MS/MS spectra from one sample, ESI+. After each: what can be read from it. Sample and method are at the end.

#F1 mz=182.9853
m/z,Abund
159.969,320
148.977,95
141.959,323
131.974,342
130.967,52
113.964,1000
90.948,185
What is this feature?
Likely inorganic or metal-containing ion. RT 0.6 min.

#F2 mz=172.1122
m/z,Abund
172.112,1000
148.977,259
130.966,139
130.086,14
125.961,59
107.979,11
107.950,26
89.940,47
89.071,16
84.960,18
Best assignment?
Likely inorganic or metal-containing ion. RT 1.5 min.

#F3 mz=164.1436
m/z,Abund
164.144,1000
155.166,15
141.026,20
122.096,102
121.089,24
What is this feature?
Ion C11H18N+, likely [M+H]+ of C11H17N; structure open. RT 1.9 min.
Assigned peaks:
121.089 C8H11N+•
122.096 C8H12N+ loss of C3H6
164.144 C11H18N+ precursor

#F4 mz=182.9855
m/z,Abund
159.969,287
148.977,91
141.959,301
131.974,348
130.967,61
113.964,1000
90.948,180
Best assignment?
Likely inorganic or metal-containing ion. RT 4.9 min.

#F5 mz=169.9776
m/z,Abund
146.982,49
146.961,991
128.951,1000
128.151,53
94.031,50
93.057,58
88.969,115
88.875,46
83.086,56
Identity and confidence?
Likely inorganic or metal-containing ion. RT 5.1 min.

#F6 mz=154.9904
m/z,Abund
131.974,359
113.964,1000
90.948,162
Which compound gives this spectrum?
Likely inorganic or metal-containing ion. RT 5.1 min.

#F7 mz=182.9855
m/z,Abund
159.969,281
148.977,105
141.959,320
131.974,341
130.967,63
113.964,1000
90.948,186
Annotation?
Likely inorganic or metal-containing ion. RT 5.2 min.

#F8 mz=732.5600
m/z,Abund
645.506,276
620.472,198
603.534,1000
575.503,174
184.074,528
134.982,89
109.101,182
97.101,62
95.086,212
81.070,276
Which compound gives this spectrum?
Low-mass fragments fit 109.101 C8H13+, 97.101 C7H13+, 95.086 C7H11+, 81.070 C6H9+. Ranked ion formulas (unconfirmed): C40H78NO10+ (78% of fragment height). RT 5.4 min.

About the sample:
Organism: Cucumis melo
Acquired on: q-exactive
Material: root
Treatment: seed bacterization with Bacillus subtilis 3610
Time: 45 days plant
Dataset: Bacterized plants 2 - control and 3610
